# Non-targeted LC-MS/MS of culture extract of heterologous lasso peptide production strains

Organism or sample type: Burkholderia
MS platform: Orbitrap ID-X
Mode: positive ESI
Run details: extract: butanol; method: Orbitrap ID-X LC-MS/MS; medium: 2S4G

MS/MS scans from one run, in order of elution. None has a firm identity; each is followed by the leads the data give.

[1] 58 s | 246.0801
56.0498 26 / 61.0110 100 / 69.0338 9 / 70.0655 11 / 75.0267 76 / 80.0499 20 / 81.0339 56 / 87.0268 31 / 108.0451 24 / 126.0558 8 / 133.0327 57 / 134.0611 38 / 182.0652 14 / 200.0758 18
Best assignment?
Likely formula C10H15NO4S ([M+H]+, ion C10H16NO4S+). Likely class: Carboxylic acids and derivatives.
Assigned peaks: 134.0611 C8H8NO+; 133.0327 C5H9O2S+; 126.0558 C6H8NO2+; 108.0451 C6H6NO+; 87.0268 C4H7S+; 81.0339 C5H5O+; 80.0499 C5H6N+; 75.0267 C3H7S+; 70.0655 C4H8N+; 69.0338 C4H5O+; 61.0110 C2H5S+; 56.0498 C3H6N+

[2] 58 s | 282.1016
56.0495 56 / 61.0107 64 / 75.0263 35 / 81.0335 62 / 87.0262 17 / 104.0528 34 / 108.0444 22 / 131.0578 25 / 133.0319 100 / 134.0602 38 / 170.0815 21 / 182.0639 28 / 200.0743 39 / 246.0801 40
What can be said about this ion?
Likely formula C10H19NO6S ([M+H]+, ion C10H20NO6S+). Likely class: Carboxylic acids and derivatives.
Assigned peaks: 246.0801 C10H16NO4S+; 200.0743 C9H14NO2S+; 182.0639 C9H12NOS+; 170.0815 C8H12NO3+; 134.0602 C8H8NO+; 133.0319 C5H9O2S+; 108.0444 C6H6NO+; 104.0528 C4H10NS+; 87.0262 C4H7S+; 81.0335 C5H5O+; 75.0263 C3H7S+; 61.0107 C2H5S+; 56.0495 C3H6N+
Candidates for C10H19NO6S [M+H]+, with the chance of each: 13% CSCCC(NC(=O)C(O)CC(O)CO)C(=O)O (in silico); 87% not listed

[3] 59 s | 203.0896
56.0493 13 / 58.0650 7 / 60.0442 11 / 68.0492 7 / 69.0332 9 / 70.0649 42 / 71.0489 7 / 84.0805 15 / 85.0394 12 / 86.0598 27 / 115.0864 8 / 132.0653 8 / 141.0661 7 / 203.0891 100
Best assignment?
Low-mass fragments fit 141.0661 C6H9N2O2+, 132.0653 C5H10NO3+, 86.0598 C4H8NO+, 85.0394 C3H5N2O+, 84.0805 C5H10N+, 71.0489 C4H7O+, 70.0649 C4H8N+, 69.0332 C4H5O+, 68.0492 C4H6N+, 60.0442 C2H6NO+, 58.0650 C3H8N+, 56.0493 C3H6N+. Commonly read as 84.0805 (lysine or pipecolate immonium), 70.0649 (proline immonium), though other structures fit. Formula: undetermined. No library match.

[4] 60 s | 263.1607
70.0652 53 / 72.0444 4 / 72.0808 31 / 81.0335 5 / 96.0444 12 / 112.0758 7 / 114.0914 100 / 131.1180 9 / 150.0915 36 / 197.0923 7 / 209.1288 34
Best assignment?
Likely formula C11H22N2O5 ([M+H]+, ion C11H23N2O5+).
Assigned peaks: 209.1288 C11H17N2O2+; 197.0923 C9H13N2O3+; 150.0915 C9H12NO+; 131.1180 C6H15N2O+; 114.0914 C6H12NO+; 112.0758 C6H10NO+; 96.0444 C5H6NO+; 81.0335 C5H5O+; 72.0808 C4H10N+; 72.0444 C3H6NO+; 70.0652 C4H8N+

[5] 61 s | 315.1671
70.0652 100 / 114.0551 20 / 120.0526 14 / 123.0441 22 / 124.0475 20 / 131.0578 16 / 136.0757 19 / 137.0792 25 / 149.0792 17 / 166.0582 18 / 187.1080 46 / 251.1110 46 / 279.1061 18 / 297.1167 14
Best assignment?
Ion formula probably C13H23N4O5+. The call may need more than this one scan.
Assigned peaks: 187.1080 C8H15N2O3+; 136.0757 C8H10NO+; 123.0441 C7H7O2+; 114.0551 C5H8NO2+; 70.0652 C4H8N+

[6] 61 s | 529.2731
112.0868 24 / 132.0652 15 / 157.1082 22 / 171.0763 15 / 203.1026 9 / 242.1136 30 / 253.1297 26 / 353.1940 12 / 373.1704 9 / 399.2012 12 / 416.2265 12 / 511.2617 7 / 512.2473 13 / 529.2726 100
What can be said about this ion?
Mass differences fit NH3 to 512.2473, H2O to 511.2617. Formula candidates: C21H37N8O8+ (100% of fragment height); C20H41N4O12+ (100% of fragment height). The first would be C21H36N8O8 as [M+H]+. Under C21H37N8O8+: peaks explained: 512.2473 C21H34N7O8+, 511.2617 C21H35N8O7+, 416.2265 C16H30N7O6+, 353.1940 C15H25N6O4+, 253.1297 C11H17N4O3+, 242.1136 C10H16N3O4+, 203.1026 C8H15N2O4+, 171.0763 C7H11N2O3+, 157.1082 C6H13N4O+, 132.0652 C5H10NO3+, 112.0868 C5H10N3+. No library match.

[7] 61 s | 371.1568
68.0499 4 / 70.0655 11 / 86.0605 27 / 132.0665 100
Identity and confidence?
Ion formula probably C15H23N4O7+. This ion alone may not settle the call.
Assigned peaks: 132.0665 C5H10NO3+; 86.0605 C4H8NO+; 70.0655 C4H8N+; 68.0499 C4H6N+

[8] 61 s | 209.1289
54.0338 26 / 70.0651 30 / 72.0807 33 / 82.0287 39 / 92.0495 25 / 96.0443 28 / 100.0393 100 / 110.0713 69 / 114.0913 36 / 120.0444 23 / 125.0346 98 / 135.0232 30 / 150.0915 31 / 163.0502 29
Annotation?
Composition C11H17N2O2+; not identified further. This scan alone may not settle the call.
Assigned peaks: 150.0915 C9H12NO+; 125.0346 C5H5N2O2+; 120.0444 C7H6NO+; 114.0913 C6H12NO+; 100.0393 C4H6NO2+; 96.0443 C5H6NO+; 92.0495 C6H6N+; 82.0287 C4H4NO+; 72.0807 C4H10N+; 70.0651 C4H8N+; 54.0338 C3H4N+

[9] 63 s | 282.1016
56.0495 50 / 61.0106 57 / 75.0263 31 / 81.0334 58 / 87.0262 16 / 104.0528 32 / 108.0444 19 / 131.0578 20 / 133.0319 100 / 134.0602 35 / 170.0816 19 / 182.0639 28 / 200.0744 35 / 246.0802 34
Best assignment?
Likely formula C10H19NO6S ([M+H]+, ion C10H20NO6S+). Likely class: Carboxylic acids and derivatives.
Assigned peaks: 246.0802 C10H16NO4S+; 200.0744 C9H14NO2S+; 182.0639 C9H12NOS+; 170.0816 C8H12NO3+; 134.0602 C8H8NO+; 133.0319 C5H9O2S+; 108.0444 C6H6NO+; 104.0528 C4H10NS+; 87.0262 C4H7S+; 81.0334 C5H5O+; 75.0263 C3H7S+; 61.0106 C2H5S+; 56.0495 C3H6N+
Candidates for C10H19NO6S [M+H]+, with the chance of each: 13% CSCCC(NC(=O)C(O)CC(O)CO)C(=O)O (in silico); 87% not listed

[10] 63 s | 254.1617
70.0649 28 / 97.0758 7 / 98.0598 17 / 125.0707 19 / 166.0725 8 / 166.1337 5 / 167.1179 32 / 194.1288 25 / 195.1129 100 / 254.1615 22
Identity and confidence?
Tentatively Verpacamide A, NC(N)=NCCCC1NC(=O)C2CCCN2C1=O or a related isomer (C11H19N5O2, [M+H]+). Likely class: Carboxylic acids and derivatives.
Assigned peaks: 254.1615 C11H20N5O2+ (precursor); 195.1129 C10H15N2O2+; 194.1288 C10H16N3O+; 167.1179 C9H15N2O+; 166.1337 C9H16N3+; 166.0725 C6H8N5O+; 125.0707 C6H9N2O+; 98.0598 C5H8NO+; 97.0758 C5H9N2+; 70.0649 C4H8N+
Candidates for C11H19N5O2 [M+H]+, with the chance of each: 58% Verpacamide A, NC(N)=NCCCC1NC(=O)C2CCCN2C1=O; 42% not listed

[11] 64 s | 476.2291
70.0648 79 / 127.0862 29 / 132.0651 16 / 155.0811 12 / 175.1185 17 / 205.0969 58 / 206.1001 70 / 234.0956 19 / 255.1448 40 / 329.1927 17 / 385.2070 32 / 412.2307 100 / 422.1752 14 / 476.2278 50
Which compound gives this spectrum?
Likely formula C18H33N7O6S ([M+H]+, ion C18H34N7O6S+). Likely class: Polypeptides. This scan alone may not settle the call.
Assigned peaks: 476.2278 C18H34N7O6S+ (precursor); 412.2307 C17H30N7O5+; 329.1927 C13H25N6O4+; 255.1448 C11H19N4O3+; 205.0969 C11H13N2O2+; 175.1185 C6H15N4O2+; 155.0811 C7H11N2O2+; 132.0651 C5H10NO3+; 127.0862 C6H11N2O+; 70.0648 C4H8N+

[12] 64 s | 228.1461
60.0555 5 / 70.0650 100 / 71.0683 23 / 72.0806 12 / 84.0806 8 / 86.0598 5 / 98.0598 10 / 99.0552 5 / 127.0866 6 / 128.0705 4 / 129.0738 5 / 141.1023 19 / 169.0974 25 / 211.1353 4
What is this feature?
Likely formula C9H17N5O2 ([M+H]+, ion C9H18N5O2+). This scan alone may not settle the call.
Assigned peaks: 169.0974 C8H13N2O2+; 141.1023 C7H13N2O+; 128.0705 C6H10NO2+; 127.0866 C6H11N2O+; 99.0552 C4H7N2O+; 98.0598 C5H8NO+; 86.0598 C4H8NO+; 84.0806 C5H10N+; 72.0806 C4H10N+; 70.0650 C4H8N+

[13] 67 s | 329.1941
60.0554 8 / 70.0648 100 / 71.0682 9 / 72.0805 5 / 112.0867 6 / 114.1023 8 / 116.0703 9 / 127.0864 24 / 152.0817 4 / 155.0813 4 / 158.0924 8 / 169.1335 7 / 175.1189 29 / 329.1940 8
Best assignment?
Tentatively H-Gly-Pro-Arg-OH, NCC(=O)N1CCCC1C(=O)NC(CCCN=C(N)N)C(=O)O or a related isomer (C13H24N6O4, [M+H]+). Likely class: Polypeptides.
Assigned peaks: 329.1940 C13H25N6O4+ (precursor); 175.1189 C6H15N4O2+; 169.1335 C9H17N2O+; 158.0924 C6H12N3O2+; 155.0813 C7H11N2O2+; 152.0817 C7H10N3O+; 127.0864 C6H11N2O+; 116.0703 C5H10NO2+; 114.1023 C5H12N3+; 112.0867 C5H10N3+; 72.0805 C4H10N+; 70.0648 C4H8N+
Candidates for C13H24N6O4 [M+H]+, with the chance of each: 65% H-Gly-Pro-Arg-OH, NCC(=O)N1CCCC1C(=O)NC(CCCN=C(N)N)C(=O)O; 35% not listed

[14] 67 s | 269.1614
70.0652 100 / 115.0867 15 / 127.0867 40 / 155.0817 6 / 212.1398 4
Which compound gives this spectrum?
Ion formula probably C12H21N4O3+. Possibly formed in the source.
Assigned peaks: 212.1398 C10H18N3O2+; 155.0817 C7H11N2O2+; 127.0867 C6H11N2O+; 115.0867 C5H11N2O+; 70.0652 C4H8N+

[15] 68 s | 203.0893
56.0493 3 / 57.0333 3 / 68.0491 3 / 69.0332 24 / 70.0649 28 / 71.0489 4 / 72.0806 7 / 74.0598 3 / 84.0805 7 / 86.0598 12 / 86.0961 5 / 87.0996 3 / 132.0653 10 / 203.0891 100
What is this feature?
Low-mass fragments fit 132.0653 C5H10NO3+, 86.0598 C4H8NO+, 84.0805 C5H10N+, 74.0598 C3H8NO+, 72.0806 C4H10N+, 71.0489 C4H7O+, 70.0649 C4H8N+, 69.0332 C4H5O+, 68.0491 C4H6N+, 57.0333 C3H5O+, 56.0493 C3H6N+. Commonly read as 84.0805 (lysine or pipecolate immonium), 70.0649 (proline immonium), though other structures fit. Formula: undetermined. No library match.
